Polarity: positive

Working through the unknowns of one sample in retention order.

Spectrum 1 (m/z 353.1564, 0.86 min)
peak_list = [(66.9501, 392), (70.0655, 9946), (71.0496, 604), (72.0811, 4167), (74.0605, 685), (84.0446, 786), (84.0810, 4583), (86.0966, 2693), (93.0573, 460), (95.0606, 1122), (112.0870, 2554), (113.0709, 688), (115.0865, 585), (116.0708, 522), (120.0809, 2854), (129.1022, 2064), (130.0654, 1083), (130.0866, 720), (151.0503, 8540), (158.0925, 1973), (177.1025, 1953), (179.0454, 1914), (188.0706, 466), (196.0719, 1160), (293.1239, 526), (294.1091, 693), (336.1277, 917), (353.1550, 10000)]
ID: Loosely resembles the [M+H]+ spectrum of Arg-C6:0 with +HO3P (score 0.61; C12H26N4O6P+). Ranked ion formulas (unconfirmed): C14H21N6O5+ (97% of fragment height). The first would be C14H20N6O5 as [M+H]+. Assuming C14H21N6O5+: fragment formulas: 294.1091 C13H16N3O5+, 293.1239 C13H17N4O4+, 196.0719 C8H10N3O3+, 188.0706 C11H10NO2+, 179.0454 C8H7N2O3+, 177.1025 C10H13N2O+, 158.0925 C6H12N3O2+, 151.0503 C7H7N2O2+, 130.0866 C6H12NO2+, 130.0654 C9H8N+, 129.1022 C6H13N2O+, 120.0809 C8H10N+, 116.0708 C5H10NO2+, 115.0865 C5H11N2O+, 113.0709 C5H9N2O+, 112.0870 C5H10N3+, 95.0606 C5H7N2+, 86.0966 C5H12N+, 84.0810 C5H10N+, 84.0446 C4H6NO+, 74.0605 C3H8NO+, 72.0811 C4H10N+, 71.0496 C4H7O+, 70.0655 C4H8N+.

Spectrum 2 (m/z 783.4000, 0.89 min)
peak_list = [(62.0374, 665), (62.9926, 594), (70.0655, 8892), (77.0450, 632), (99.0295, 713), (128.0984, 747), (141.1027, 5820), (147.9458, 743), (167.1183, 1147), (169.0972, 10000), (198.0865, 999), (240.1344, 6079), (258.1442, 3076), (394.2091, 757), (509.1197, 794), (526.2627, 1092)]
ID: By mass alone: 167.1183 C9H15N2O+, 141.1027 C7H13N2O+, 70.0655 C4H8N+. Commonly read as 70.0655 (proline immonium), though other structures fit.

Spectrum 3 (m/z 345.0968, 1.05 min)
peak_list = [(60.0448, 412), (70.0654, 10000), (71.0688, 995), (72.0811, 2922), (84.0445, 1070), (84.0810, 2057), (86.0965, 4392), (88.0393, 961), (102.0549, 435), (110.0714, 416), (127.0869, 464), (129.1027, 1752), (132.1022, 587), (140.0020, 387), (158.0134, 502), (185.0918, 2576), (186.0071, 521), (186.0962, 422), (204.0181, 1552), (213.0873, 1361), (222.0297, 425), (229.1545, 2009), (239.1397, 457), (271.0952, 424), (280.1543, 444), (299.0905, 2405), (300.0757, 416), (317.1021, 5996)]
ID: Precursor loses CO to 317.1021, CH2O2 to 299.0905. By mass alone: 132.1022 C6H14NO2+, 129.1027 C6H13N2O+, 88.0393 C3H6NO2+, 86.0965 C5H12N+, 84.0810 C5H10N+, 84.0445 C4H6NO+, 72.0811 C4H10N+, 70.0654 C4H8N+. Commonly read as 86.0965 (leucine or isoleucine immonium), 84.0810 (lysine or pipecolate immonium), 70.0654 (proline immonium), though other structures fit.

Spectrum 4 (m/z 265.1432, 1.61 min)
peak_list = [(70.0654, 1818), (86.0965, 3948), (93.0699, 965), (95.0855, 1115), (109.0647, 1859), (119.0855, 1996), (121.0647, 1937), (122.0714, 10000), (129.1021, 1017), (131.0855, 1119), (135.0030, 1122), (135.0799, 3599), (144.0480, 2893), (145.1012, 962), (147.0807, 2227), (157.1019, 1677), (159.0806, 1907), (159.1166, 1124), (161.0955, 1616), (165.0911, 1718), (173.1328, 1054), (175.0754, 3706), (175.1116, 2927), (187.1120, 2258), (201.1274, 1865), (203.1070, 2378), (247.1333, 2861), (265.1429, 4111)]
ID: Precursor loses H2O to 247.1333, CH2O2 + H2O to 201.1274, C6H10O4 to 119.0855. By mass alone: 173.1328 C13H17+, 159.1166 C12H15+, 157.1019 C12H13+, 145.1012 C11H13+, 131.0855 C10H11+, 122.0714 C6H8N3+, 119.0855 C9H11+, 95.0855 C7H11+, 93.0699 C7H9+, 86.0965 C5H12N+, 70.0654 C4H8N+. Commonly read as 86.0965 (leucine or isoleucine immonium), 70.0654 (proline immonium), though other structures fit.

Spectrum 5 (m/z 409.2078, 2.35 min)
peak_list = [(55.0547, 906, "C4H7+"), (56.0500, 377), (60.0448, 963, "C2H6NO+"), (70.0655, 10000, "C4H8N+"), (71.0689, 378), (72.0811, 9688, "C4H10N+"), (74.0603, 377), (84.0445, 1956, "C4H6NO+"), (84.0809, 3928, "C5H10N+"), (86.0966, 7495, "C5H12N+"), (87.0554, 368), (88.0395, 1975, "C3H6NO2+"), (102.0552, 1350, "C4H8NO2+"), (110.0714, 1736, "C5H8N3+"), (116.0708, 788, "C5H10NO2+"), (120.0809, 8423, "C8H10N+"), (129.1024, 4033, "C6H13N2O+"), (136.0758, 1058, "C8H10NO+"), (141.1015, 581, "C7H13N2O+"), (159.1130, 1130, "C7H15N2O2+"), (166.0867, 857, "C9H12NO2+"), (169.0971, 759, "C8H13N2O2+"), (173.1288, 645, "C8H17N2O2+"), (175.1192, 396), (187.1076, 957, "C8H15N2O3+"), (201.1234, 2224, "C9H17N2O3+"), (207.1127, 1667, "C11H15N2O2+"), (223.1084, 2908, "C11H15N2O3+")]
ID: C19H29N4O6+; most likely C19H28N4O6 as [M+H]+. No structure assigned. Likely class: Polypeptides. This scan alone may not settle the call. Confidence 0.90.
Ranked candidates for C19H28N4O6 [M+H]+: CC(C)C(N)C(=O)NC(CO)C(=O)NC(Cc1ccccc1)C(=O)NCC(=O)O (in silico): 0.18; something else: 0.82

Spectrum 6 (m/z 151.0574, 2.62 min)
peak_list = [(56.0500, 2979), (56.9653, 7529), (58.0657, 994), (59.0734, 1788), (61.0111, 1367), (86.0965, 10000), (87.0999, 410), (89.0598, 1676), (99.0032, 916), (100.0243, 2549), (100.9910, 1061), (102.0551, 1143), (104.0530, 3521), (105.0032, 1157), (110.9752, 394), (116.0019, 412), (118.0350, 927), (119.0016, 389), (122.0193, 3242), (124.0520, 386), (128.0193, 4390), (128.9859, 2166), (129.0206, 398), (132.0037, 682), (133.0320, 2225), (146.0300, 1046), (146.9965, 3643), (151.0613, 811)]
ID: Not annotated.

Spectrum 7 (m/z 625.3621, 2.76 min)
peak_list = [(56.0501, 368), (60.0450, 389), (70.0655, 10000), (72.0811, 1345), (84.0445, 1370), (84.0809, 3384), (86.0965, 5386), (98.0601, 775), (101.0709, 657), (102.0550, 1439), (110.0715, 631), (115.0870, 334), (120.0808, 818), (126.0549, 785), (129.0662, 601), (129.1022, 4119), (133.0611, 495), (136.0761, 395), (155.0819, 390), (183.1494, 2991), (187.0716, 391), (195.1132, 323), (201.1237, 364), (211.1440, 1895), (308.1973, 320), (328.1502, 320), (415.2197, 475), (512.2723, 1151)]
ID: Ranked ion formulas (unconfirmed): C31H53N4O7S+ (100% of fragment height). By mass alone: 129.1022 C6H13N2O+, 129.0662 C5H9N2O2+, 120.0808 C8H10N+, 110.0715 C5H8N3+, 102.0550 C4H8NO2+, 101.0709 C4H9N2O+, 98.0601 C5H8NO+, 86.0965 C5H12N+, 84.0809 C5H10N+, 84.0445 C4H6NO+, 72.0811 C4H10N+, 70.0655 C4H8N+. Commonly read as 86.0965 (leucine or isoleucine immonium), 84.0809 (lysine or pipecolate immonium), 70.0655 (proline immonium), though other structures fit.

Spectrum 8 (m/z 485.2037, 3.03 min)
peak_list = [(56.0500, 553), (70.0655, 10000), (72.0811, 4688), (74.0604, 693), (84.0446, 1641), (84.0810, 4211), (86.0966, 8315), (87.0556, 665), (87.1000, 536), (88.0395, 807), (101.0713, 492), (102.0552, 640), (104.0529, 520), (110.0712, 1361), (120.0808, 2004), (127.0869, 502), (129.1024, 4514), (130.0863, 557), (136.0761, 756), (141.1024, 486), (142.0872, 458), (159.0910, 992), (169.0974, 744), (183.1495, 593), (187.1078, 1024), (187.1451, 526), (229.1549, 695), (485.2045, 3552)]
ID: Ranked ion formulas (unconfirmed): C24H29N4O7+ (96% of fragment height). By mass alone: 169.0974 C8H13N2O2+, 136.0761 C8H10NO+, 130.0863 C6H12NO2+, 129.1024 C6H13N2O+, 127.0869 C6H11N2O+, 120.0808 C8H10N+, 110.0712 C5H8N3+, 102.0552 C4H8NO2+, 88.0395 C3H6NO2+, 87.0556 C3H7N2O+, 86.0966 C5H12N+, 84.0810 C5H10N+, 84.0446 C4H6NO+, 74.0604 C3H8NO+, 72.0811 C4H10N+, 70.0655 C4H8N+, 56.0500 C3H6N+. Commonly read as 120.0808 (phenylalanine immonium), 86.0966 (leucine or isoleucine immonium), 84.0810 (lysine or pipecolate immonium), though other structures fit.

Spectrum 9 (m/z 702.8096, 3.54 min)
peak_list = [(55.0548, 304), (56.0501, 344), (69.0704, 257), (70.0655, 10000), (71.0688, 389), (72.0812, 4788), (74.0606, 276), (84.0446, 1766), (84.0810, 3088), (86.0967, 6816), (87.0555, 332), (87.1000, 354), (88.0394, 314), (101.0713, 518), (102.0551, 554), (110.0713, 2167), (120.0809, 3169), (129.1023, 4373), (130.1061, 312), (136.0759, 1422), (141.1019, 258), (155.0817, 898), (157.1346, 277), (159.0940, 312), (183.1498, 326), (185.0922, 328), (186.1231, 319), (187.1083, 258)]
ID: By mass alone: 155.0817 C7H11N2O2+, 136.0759 C8H10NO+, 129.1023 C6H13N2O+, 120.0809 C8H10N+, 110.0713 C5H8N3+, 102.0551 C4H8NO2+, 101.0713 C4H9N2O+, 86.0967 C5H12N+, 84.0810 C5H10N+, 84.0446 C4H6NO+, 72.0812 C4H10N+, 70.0655 C4H8N+. Commonly read as 120.0809 (phenylalanine immonium), 110.0713 (histidine immonium), 86.0967 (leucine or isoleucine immonium), though other structures fit.

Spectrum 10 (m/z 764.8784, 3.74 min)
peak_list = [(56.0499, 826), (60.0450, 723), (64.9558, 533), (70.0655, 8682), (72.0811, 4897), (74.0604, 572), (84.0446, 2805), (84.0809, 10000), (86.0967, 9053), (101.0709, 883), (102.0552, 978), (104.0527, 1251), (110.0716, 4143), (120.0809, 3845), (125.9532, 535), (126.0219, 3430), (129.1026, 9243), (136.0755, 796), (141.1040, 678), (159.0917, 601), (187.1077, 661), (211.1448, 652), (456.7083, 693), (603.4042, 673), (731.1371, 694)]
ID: By mass alone: 159.0917 C10H11N2+, 129.1026 C6H13N2O+, 120.0809 C8H10N+, 102.0552 C4H8NO2+, 101.0709 C4H9N2O+, 86.0967 C5H12N+, 84.0809 C5H10N+, 84.0446 C4H6NO+, 74.0604 C3H8NO+, 72.0811 C4H10N+, 70.0655 C4H8N+, 60.0450 C2H6NO+, 56.0499 C3H6N+. Commonly read as 120.0809 (phenylalanine immonium), 86.0967 (leucine or isoleucine immonium), 84.0809 (lysine or pipecolate immonium), though other structures fit.

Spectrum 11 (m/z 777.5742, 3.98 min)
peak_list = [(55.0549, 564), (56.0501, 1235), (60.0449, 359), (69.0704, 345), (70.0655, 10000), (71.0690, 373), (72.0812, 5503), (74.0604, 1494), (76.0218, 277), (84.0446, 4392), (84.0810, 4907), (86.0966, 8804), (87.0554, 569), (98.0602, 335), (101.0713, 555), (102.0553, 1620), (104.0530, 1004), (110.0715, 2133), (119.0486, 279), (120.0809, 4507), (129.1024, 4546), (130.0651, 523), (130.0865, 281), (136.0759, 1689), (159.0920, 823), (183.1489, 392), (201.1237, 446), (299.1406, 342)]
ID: By mass alone: 159.0920 C10H11N2+, 136.0759 C8H10NO+, 130.0651 C9H8N+, 129.1024 C6H13N2O+, 120.0809 C8H10N+, 110.0715 C5H8N3+, 102.0553 C4H8NO2+, 101.0713 C4H9N2O+, 87.0554 C3H7N2O+, 86.0966 C5H12N+, 84.0810 C5H10N+, 84.0446 C4H6NO+, 74.0604 C3H8NO+, 72.0812 C4H10N+, 70.0655 C4H8N+, 56.0501 C3H6N+, 55.0549 C4H7+. Commonly read as 136.0759 (tyrosine immonium), 120.0809 (phenylalanine immonium), 110.0715 (histidine immonium), though other structures fit.

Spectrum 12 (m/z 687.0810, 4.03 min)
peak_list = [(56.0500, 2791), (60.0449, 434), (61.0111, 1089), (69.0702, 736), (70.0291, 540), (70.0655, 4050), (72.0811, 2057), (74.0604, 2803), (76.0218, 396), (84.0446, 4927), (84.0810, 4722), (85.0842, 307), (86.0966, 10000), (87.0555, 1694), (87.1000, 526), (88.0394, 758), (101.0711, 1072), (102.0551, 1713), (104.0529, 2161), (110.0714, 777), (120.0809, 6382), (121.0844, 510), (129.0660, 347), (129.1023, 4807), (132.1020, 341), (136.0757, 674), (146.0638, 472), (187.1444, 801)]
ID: By mass alone: 136.0757 C8H10NO+, 129.1023 C6H13N2O+, 120.0809 C8H10N+, 110.0714 C5H8N3+, 102.0551 C4H8NO2+, 101.0711 C4H9N2O+, 88.0394 C3H6NO2+, 87.0555 C3H7N2O+, 86.0966 C5H12N+, 84.0810 C5H10N+, 84.0446 C4H6NO+, 74.0604 C3H8NO+, 72.0811 C4H10N+, 70.0655 C4H8N+, 70.0291 C3H4NO+, 69.0702 C5H9+, 56.0500 C3H6N+. Commonly read as 120.0809 (phenylalanine immonium), 86.0966 (leucine or isoleucine immonium), 84.0810 (lysine or pipecolate immonium), though other structures fit.

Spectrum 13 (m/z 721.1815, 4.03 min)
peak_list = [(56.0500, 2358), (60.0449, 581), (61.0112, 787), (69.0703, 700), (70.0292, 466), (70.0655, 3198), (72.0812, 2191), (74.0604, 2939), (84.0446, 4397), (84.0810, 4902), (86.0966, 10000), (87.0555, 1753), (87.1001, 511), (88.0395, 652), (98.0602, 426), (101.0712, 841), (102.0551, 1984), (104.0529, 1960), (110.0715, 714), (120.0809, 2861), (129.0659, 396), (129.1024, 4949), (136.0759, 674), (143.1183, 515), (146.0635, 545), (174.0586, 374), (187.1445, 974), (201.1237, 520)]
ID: By mass alone: 143.1183 C7H15N2O+, 136.0759 C8H10NO+, 129.1024 C6H13N2O+, 120.0809 C8H10N+, 110.0715 C5H8N3+, 102.0551 C4H8NO2+, 101.0712 C4H9N2O+, 88.0395 C3H6NO2+, 87.0555 C3H7N2O+, 86.0966 C5H12N+, 84.0810 C5H10N+, 84.0446 C4H6NO+, 74.0604 C3H8NO+, 72.0812 C4H10N+, 70.0655 C4H8N+, 69.0703 C5H9+, 60.0449 C2H6NO+, 56.0500 C3H6N+. Commonly read as 120.0809 (phenylalanine immonium), 86.0966 (leucine or isoleucine immonium), 84.0810 (lysine or pipecolate immonium), though other structures fit.

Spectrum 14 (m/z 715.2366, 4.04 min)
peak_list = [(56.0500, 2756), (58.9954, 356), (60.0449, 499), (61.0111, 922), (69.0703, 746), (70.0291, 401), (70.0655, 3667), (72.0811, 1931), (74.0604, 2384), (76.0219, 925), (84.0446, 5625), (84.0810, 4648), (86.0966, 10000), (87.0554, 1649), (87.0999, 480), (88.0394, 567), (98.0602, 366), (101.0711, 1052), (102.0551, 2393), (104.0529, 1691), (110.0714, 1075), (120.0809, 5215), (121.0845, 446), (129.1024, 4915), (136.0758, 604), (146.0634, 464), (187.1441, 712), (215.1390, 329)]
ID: Ranked ion formulas (unconfirmed): C26H43N4O17S+ (100% of fragment height); C23H47N4O17S2+ (100% of fragment height). The first would be C26H42N4O17S as [M+H]+. Assuming C26H43N4O17S+: peaks explained: 187.1441 C9H19N2O2+, 146.0634 C6H12NOS+, 136.0758 C8H10NO+, 129.1024 C6H13N2O+, 120.0809 C8H10N+, 110.0714 C5H8N3+, 104.0529 C4H10NS+, 102.0551 C4H8NO2+, 101.0711 C4H9N2O+, 88.0394 C3H6NO2+, 87.0554 C3H7N2O+, 86.0966 C5H12N+, 84.0810 C5H10N+, 84.0446 C4H6NO+, 76.0219 C2H6NS+, 74.0604 C3H8NO+, 72.0811 C4H10N+, 70.0655 C4H8N+, 70.0291 C3H4NO+, 69.0703 C5H9+, 61.0111 C2H5S+, 60.0449 C2H6NO+, 56.0500 C3H6N+.

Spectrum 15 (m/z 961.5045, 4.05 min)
peak_list = [(56.0500, 1790, "C3H6N+"), (60.0449, 727, "C2H6NO+"), (61.0111, 575), (69.0703, 578, "C5H9+"), (70.0655, 5703, "C4H8N+"), (72.0811, 2059, "C4H10N+"), (74.0603, 2183, "C3H8NO+"), (84.0446, 3374, "C4H6NO+"), (84.0810, 5752, "C5H10N+"), (86.0966, 10000, "C5H12N+"), (87.0555, 2009, "C3H7N2O+"), (87.0999, 561), (88.0395, 513, "C3H6NO2+"), (98.0603, 526, "C5H8NO+"), (101.0711, 1331, "C4H9N2O+"), (102.0551, 1150, "C4H8NO2+"), (104.0529, 1952), (105.0658, 575, "C3H9N2O2+"), (110.0715, 1025, "C5H8N3+"), (120.0809, 3643, "C8H10N+"), (129.1023, 6299, "C6H13N2O+"), (136.0759, 1343, "C8H10NO+"), (146.0637, 917), (174.0590, 703), (187.1444, 547, "C9H19N2O2+"), (216.0991, 646), (217.1344, 476, "C13H17N2O+"), (234.1230, 605, "C12H16N3O2+")]
ID: Tentative composition C43H69N12O13+. This spectrum alone may not be enough to confirm it. Confidence 0.56.
